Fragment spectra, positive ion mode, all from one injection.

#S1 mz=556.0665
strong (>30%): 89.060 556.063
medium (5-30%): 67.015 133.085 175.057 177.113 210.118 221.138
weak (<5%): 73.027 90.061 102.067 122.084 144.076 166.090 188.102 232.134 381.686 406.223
Best ion formula, uncertain: C22H18Cl2F6N3O3+. A better scan would help confirm this. Retention time: 13.0 min.
Peak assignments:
- 556.063 = C22H18Cl2F6N3O3+ (precursor)
- 232.134 = C14H18NO2+
- 188.102 = C7H14N3O3+
- 144.076 = C5H10N3O2+
- 102.067 = C3H8N3O+
Chance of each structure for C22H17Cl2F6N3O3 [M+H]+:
- Fluralaner, Cc1cc(C2=NOC(c3cc(Cl)cc(Cl)c3)(C(F)(F)F)C2)ccc1C(=O)NCC(O)=NCC(F)(F)F (28%)
- other (72%)

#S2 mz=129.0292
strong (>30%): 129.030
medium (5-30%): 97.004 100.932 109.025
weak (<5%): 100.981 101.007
Reads as inorganic or metal-containing ion. A better scan would help confirm this. Retention time: 13.8 min.

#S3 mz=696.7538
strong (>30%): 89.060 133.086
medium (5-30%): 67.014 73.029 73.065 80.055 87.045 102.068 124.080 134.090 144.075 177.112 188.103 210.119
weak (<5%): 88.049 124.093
No confident match or formula. Retention time: 13.0 min.

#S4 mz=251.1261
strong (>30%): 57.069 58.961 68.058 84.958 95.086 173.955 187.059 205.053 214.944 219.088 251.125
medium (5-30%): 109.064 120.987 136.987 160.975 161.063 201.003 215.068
Unknown. Retention time: 13.7 min.

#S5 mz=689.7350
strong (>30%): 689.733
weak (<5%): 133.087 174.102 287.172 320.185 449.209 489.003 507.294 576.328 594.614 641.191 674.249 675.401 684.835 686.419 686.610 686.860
Unassigned. Retention time: 13.0 min.

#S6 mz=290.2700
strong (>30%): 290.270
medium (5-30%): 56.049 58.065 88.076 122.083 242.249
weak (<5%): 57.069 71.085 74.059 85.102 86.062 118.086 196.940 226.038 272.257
[M+H]+ of C16H35NO3; a weak lead is N,N-bis(2-hydroxyethyl)dodecan-1-amine oxide, CCCCCCCCCCCC[N+]([O-])(CCO)CCO or something close to it. Class: Organonitrogen compounds. Retention time: 13.9 min.
Peak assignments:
- 290.270 = C16H36NO3+ (precursor)
- 272.257 = C16H34NO2+ (H2O lost)
- 242.249 = C15H32NO+ (CH4O2 lost)
- 118.086 = C5H12NO2+ (C11H24O lost)
- 88.076 = C4H10NO+
- 85.102 = C6H13+
- 74.059 = C3H8NO+
- 71.085 = C5H11+
- 58.065 = C3H8N+
- 56.049 = C3H6N+
Chance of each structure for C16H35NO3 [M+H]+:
- N,N-bis(2-hydroxyethyl)dodecan-1-amine oxide, CCCCCCCCCCCC[N+]([O-])(CCO)CCO (49%)
- other (51%)

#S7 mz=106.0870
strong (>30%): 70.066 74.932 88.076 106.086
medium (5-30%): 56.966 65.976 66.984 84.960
[M+H]+ of C4H11NO2, probably Diethanolamine, OCCNCCO. Class: Organonitrogen compounds. A better scan would help confirm this. Retention time: 13.8 min.
Peak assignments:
- 106.086 = C4H12NO2+ (precursor)
- 88.076 = C4H10NO+ (H2O lost)
- 70.066 = C4H8N+ (2 H2O lost)
Chance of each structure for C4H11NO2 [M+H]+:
- Diethanolamine, OCCNCCO (89%)
- other (11%)

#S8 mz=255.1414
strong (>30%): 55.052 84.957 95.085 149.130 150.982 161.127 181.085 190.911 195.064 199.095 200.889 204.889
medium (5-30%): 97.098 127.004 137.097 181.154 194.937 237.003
Unknown. Retention time: 13.5 min.

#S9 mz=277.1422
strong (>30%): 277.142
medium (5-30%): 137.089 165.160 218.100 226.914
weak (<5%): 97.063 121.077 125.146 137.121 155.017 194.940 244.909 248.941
Best ion formula, uncertain: C14H22NaO4+. Another ion of the same compound would help confirm this. Retention time: 13.0 min.

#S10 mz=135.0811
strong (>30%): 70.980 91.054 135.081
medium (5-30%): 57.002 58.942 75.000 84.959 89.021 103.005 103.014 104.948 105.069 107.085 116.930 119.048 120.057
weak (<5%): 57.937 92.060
C9H11O+; most likely C9H10O as [M+H]+. No structure assigned. Retention time: 13.4 min.

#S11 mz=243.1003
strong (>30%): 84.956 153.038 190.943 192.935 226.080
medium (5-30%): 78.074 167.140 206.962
Composition C13H16NaO3+; not identified further. Another ion of the same compound would help confirm this. Much of the strong signal is not assigned to this ion. Retention time: 13.9 min.

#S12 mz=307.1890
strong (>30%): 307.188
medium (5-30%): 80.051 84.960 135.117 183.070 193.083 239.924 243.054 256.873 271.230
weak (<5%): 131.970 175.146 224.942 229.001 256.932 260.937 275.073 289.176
Losses from the precursor: H2O to 289.176, C5H8O4 to 175.146. Retention time: 13.4 min.

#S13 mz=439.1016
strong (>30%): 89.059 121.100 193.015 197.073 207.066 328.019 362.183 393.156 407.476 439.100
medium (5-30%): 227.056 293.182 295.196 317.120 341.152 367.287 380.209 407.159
Best ion formula, uncertain: C21H20NaO9+. A better scan would help confirm this. Retention time: 13.9 min.

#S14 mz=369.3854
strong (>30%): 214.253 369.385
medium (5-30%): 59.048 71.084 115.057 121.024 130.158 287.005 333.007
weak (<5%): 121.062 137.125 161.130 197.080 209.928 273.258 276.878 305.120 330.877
Best ion formula, uncertain: C23H49N2O+. Retention time: 13.7 min.

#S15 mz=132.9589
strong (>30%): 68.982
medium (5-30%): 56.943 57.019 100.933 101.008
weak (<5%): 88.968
Reads as inorganic or metal-containing ion. Retention time: 13.4 min.

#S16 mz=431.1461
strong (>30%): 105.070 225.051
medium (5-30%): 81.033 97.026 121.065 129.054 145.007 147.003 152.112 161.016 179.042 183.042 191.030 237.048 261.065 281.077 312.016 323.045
Not annotated. Retention time: 13.4 min.

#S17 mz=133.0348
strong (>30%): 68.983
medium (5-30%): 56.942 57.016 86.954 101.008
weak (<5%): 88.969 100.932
Reads as magnesium adduct ion (MgC3H9O4+). Retention time: 14.0 min.

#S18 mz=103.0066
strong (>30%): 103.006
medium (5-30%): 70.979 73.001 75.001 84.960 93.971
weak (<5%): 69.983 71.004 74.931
Reads as inorganic or metal-containing ion. Retention time: 13.3 min.

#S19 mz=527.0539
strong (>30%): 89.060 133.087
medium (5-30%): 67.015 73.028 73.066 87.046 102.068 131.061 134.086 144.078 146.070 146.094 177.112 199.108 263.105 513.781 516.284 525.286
Unknown. Retention time: 12.9 min.

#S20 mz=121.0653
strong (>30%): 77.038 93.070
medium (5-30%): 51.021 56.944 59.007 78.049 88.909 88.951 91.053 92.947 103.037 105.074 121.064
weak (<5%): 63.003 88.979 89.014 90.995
Best ion formula, uncertain: C8H9O+. A better scan would help confirm this. Retention time: 13.4 min.
Peak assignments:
- 121.064 = C8H9O+ (precursor)
- 93.070 = C7H9+ (CO lost)
- 77.038 = C6H5+ (C2H4O lost)

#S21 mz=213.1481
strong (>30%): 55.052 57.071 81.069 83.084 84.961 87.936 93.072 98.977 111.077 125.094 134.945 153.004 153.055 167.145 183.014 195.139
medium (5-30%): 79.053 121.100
No annotation. Retention time: 13.7 min.

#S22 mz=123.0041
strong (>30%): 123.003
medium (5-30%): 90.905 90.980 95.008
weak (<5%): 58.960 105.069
Reads as inorganic or metal-containing ion. Retention time: 13.4 min.

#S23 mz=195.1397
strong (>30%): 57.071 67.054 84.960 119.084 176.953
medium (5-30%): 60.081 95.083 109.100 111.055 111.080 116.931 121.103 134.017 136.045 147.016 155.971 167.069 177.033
Best ion formula, uncertain: C12H19O2+. A better scan would help confirm this. Much of the strong signal is not assigned to this ion. Retention time: 13.6 min.

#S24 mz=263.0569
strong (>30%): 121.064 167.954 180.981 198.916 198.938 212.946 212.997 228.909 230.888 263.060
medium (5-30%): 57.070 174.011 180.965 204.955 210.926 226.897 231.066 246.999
Reads as inorganic or metal-containing ion. Retention time: 13.4 min.

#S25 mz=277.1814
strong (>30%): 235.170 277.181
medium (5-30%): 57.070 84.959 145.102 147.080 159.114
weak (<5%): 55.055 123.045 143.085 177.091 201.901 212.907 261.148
C17H25O3+; most likely C17H24O3 as [M+H]+. No structure assigned. Retention time: 13.9 min.
Peak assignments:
- 277.181 = C17H25O3+ (precursor)
- 261.148 = C16H21O3+ (CH4 lost)
- 235.170 = C15H23O2+ (C2H2O lost)
- 177.091 = C11H13O2+ (C6H12O lost)
- 147.080 = C10H11O+ (C7H14O2 lost)
- 145.102 = C11H13+ (C6H12O3 lost)
- 143.085 = C11H11+ (C6H14O3 lost)
- 57.070 = C4H9+
- 55.055 = C4H7+
Chance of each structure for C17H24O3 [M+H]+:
- CC(=O)OC1CC(C)C2C3C1C2(C)C=CC(=O)C3(C)C (26%)
- (2,6-ditert-butyl-4-formylphenyl) acetate, CC(=O)Oc1c(C(C)(C)C)cc(C=O)cc1C(C)(C)C (6%)
- (6-tert-butyl-2,2,4-trimethyl-3H-1-benzofuran-5-yl) acetate, CC(=O)Oc1c(C(C)(C)C)cc2c(c1C)CC(C)(C)O2 (4%)
- other (64%)

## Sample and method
Species: Mus musculus
Mass spectrometer: 6545 Q-TOF LC/MS
Sample metadata: extract: chloroform-methanol-water (1:3:1); health: ARDS; latitude and longitude as deposited: 40.00 N, 83.02 W; material: bronchoalveolar lavage fluid; treatment: ARDS, engineered EVs (IL4)
Title: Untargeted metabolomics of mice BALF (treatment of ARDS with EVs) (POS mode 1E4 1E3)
